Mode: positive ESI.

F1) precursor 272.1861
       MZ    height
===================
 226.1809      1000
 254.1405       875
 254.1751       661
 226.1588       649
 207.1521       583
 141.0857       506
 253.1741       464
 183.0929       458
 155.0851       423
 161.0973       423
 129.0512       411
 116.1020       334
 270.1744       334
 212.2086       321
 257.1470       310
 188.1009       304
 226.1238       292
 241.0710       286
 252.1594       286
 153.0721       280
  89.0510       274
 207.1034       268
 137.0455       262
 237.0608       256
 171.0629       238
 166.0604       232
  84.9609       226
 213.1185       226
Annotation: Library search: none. No confident formula. Neutral losses: H2O to 254.1751, CH2O2 to 226.1809. tR 148 s.

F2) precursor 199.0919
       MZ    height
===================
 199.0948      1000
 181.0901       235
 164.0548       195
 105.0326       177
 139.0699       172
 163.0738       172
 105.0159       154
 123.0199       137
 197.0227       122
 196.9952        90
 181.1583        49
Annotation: Ion formula probably C8H16NaO4+. This ion alone may not settle the call. tR 59 s.

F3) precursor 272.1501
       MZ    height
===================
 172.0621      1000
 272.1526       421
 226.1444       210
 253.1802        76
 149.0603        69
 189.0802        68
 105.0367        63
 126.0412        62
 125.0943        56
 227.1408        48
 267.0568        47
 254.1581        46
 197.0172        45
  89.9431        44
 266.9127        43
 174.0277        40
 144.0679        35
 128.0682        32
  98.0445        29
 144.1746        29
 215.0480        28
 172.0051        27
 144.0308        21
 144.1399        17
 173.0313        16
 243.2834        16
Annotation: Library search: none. Tentative formulas, best first: C13H22NO5+ (45% of fragment height). Neutral losses: CH2O2 to 226.1444. tR 93 s.

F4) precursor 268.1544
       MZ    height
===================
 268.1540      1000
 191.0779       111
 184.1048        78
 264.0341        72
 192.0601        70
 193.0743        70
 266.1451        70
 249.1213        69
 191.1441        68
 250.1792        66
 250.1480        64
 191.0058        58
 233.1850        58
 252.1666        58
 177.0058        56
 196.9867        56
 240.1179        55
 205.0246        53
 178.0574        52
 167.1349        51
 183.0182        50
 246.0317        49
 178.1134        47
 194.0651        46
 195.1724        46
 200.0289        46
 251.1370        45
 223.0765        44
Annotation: Ion formula probably C12H23NNaO4+. This ion alone may not settle the call. tR 129 s.

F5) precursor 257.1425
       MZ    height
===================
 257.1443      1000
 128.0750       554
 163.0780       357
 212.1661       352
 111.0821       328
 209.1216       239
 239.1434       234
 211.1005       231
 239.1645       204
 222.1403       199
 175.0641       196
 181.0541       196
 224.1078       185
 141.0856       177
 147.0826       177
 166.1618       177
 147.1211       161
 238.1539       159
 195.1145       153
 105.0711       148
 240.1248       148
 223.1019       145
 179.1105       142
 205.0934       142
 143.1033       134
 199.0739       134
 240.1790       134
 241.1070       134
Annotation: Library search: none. No confident formula. Neutral losses: C2H6O to 211.1005. Small ions: 111.0821 C7H11O+. tR 152 s.

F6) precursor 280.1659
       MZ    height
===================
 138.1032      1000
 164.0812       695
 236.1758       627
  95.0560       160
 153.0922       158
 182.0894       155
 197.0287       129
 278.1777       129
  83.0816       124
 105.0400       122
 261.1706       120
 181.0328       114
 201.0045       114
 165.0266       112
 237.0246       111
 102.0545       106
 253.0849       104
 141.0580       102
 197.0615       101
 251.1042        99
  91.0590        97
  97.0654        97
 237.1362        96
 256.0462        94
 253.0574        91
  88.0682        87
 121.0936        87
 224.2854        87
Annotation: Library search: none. Tentative formulas, best first: C14H22N3O3+ (43% of fragment height). Neutral losses: CO2 to 236.1758. Small ions: 102.0545 C4H8NO2+. tR 171 s.

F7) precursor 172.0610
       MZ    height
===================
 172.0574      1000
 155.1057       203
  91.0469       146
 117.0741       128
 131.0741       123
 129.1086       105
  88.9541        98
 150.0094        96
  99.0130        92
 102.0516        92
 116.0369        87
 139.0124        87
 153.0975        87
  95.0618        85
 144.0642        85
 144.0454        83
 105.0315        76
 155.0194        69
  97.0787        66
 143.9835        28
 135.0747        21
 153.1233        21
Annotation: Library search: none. No confident formula. Small ions: 95.0618 C5H7N2+. tR 148 s.

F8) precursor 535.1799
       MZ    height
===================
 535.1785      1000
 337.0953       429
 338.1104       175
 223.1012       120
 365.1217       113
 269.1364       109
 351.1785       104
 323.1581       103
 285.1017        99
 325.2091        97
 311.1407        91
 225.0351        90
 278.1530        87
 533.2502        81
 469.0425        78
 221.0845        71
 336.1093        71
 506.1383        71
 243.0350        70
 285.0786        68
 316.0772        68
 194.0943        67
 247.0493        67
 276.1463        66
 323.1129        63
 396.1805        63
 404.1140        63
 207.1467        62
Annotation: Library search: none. Tentative formulas, best first: C30H33O5P2+ (91% of fragment height). tR 142 s.

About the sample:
Organism: Homo sapiens
Mass spectrometer: maXis
Clinical group: deceased
Material: skin swab
Treatment: decomposition of donor body outdoors
Method: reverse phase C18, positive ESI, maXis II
Extract: 80% methanol
Study: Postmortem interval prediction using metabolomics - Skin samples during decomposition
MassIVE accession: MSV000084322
